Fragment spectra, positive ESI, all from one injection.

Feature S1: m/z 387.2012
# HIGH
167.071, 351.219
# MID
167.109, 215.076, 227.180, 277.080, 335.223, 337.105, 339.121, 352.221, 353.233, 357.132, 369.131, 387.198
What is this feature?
The ion is C19H31O8+. Another ion of the same compound would help confirm this. Much of the strong signal is not assigned to this ion. RT = 242 s

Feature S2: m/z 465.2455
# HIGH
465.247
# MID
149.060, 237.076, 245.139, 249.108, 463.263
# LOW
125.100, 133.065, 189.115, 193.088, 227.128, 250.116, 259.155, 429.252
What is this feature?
No formula scored well. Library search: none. RT = 285 s

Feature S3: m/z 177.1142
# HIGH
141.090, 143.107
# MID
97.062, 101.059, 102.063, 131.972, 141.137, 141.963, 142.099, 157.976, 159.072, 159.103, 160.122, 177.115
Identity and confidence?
Neutral losses: H2O to 159.103, HCl to 141.137. No formula scored well. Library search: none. RT = 71 s

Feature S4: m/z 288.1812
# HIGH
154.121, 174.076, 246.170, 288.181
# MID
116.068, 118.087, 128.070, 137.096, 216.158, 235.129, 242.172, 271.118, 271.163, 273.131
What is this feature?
Tentative composition C14H26NO5+. This scan alone may not settle the call. RT = 157 s

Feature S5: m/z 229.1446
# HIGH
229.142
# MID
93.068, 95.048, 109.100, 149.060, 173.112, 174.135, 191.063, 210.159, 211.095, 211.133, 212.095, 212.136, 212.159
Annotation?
Tentative composition C12H21O4+. This spectrum alone may not be enough to confirm it. Much of the strong signal is not assigned to this ion. RT = 196 s

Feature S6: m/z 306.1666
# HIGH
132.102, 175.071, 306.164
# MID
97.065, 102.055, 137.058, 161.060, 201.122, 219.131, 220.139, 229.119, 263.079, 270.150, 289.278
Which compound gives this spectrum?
The ion is C12H24N3O6+. This scan alone may not settle the call. RT = 51 s

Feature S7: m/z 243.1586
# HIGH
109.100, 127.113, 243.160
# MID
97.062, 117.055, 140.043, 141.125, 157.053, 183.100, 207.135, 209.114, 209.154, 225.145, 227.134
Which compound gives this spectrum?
Tentative composition C13H23O4+. RT = 236 s.
Assigned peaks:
  m/z 243.160 C13H23O4+ (precursor)
  m/z 183.100 C10H15O3+ (C3H8O lost)
  m/z 127.113 C8H15O+ (C5H8O3 lost)
  m/z 117.055 C5H9O3+ (C8H14O lost)
  m/z 109.100 C8H13+ (C5H10O4 lost)

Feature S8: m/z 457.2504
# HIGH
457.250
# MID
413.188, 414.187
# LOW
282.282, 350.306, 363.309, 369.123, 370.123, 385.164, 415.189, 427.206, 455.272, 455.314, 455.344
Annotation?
Tentative composition C29H33N2O3+. RT = 347 s

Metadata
Source given for the study: Homo sapiens
MS platform: maXis
Preparation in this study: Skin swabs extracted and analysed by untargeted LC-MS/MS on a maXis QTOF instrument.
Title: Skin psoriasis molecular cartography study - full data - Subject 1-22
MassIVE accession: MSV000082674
